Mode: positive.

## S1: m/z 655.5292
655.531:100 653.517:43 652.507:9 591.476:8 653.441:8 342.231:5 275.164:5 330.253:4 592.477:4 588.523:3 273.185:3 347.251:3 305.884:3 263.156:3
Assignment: Ion formula probably C40H72NaO5+. This scan alone may not settle the call. Eluted at 860 s.

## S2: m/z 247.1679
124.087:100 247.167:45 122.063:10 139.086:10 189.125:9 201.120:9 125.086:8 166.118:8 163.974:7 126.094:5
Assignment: Ion formula probably C12H19N6+. This scan alone may not settle the call. Eluted at 863 s.

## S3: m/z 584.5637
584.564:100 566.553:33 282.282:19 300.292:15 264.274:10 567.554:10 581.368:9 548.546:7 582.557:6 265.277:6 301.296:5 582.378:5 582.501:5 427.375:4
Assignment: Precursor loses H2O to 566.553. Ion formula C36H74NO4+; adduct and structure open. This scan alone may not settle the call. Eluted at 850 s.

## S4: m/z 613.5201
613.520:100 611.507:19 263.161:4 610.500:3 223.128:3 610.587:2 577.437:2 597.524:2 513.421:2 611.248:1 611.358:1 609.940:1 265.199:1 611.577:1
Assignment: Ion formula probably C40H69O4+. This scan alone may not settle the call. Eluted at 864 s.

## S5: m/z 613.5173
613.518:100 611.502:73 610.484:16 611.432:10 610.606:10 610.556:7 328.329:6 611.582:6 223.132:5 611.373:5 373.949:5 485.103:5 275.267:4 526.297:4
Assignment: Ion formula probably C40H69O4+. This scan alone may not settle the call. Eluted at 856 s.

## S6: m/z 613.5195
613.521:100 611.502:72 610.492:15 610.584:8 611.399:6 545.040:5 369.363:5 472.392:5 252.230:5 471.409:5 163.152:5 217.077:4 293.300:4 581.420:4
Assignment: Ion formula probably C40H69O4+. This scan alone may not settle the call. Eluted at 858 s.

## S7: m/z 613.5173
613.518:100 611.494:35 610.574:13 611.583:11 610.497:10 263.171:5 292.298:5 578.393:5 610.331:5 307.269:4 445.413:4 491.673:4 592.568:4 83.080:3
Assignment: Ion formula probably C40H69O4+. This scan alone may not settle the call. Eluted at 857 s.

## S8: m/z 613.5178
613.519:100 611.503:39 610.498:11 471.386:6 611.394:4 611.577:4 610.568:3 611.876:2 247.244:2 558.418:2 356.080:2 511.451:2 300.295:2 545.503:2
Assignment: Ion formula probably C40H69O4+. This scan alone may not settle the call. Eluted at 854 s.

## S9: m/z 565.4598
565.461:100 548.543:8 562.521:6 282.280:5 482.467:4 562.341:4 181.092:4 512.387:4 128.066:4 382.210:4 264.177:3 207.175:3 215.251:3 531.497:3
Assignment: Unassigned. Eluted at 862 s.

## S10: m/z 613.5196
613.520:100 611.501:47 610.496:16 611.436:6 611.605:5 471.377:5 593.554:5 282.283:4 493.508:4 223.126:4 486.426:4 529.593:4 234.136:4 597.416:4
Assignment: Ion formula probably C40H69O4+. This scan alone may not settle the call. Eluted at 853 s.

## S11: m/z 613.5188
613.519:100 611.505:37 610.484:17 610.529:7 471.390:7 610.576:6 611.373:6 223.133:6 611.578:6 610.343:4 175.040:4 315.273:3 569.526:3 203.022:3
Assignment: Ion formula probably C40H69O4+. This scan alone may not settle the call. Eluted at 853 s.

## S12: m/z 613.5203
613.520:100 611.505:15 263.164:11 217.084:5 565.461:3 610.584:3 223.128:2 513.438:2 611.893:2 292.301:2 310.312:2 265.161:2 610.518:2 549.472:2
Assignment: Fragments: 565.461 C38H61O3+, 263.164 C16H23O3+. Ion formula probably C40H69O4+. Eluted at 862 s.

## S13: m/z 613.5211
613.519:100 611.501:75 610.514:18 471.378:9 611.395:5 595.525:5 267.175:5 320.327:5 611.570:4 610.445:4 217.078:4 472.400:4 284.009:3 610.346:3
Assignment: Ion formula probably C40H69O4+. This scan alone may not settle the call. Eluted at 849 s.

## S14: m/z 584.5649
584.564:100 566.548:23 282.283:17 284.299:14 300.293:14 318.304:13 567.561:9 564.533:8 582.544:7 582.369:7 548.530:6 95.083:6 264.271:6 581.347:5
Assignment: Ion formula C36H74NO4+; adduct and structure open. This scan alone may not settle the call. Eluted at 851 s.

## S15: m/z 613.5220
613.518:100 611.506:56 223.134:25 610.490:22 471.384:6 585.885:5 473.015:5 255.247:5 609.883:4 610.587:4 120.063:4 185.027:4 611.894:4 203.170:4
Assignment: Ion formula probably C40H69O4+. This scan alone may not settle the call. Eluted at 852 s.

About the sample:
Organism or sample type: Mus musculus
Mass spectrometer: maXis
Preparation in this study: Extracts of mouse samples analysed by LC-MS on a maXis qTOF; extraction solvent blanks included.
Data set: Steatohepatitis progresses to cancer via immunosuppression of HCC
Tags: HCC, NAFLD, NASH
MassIVE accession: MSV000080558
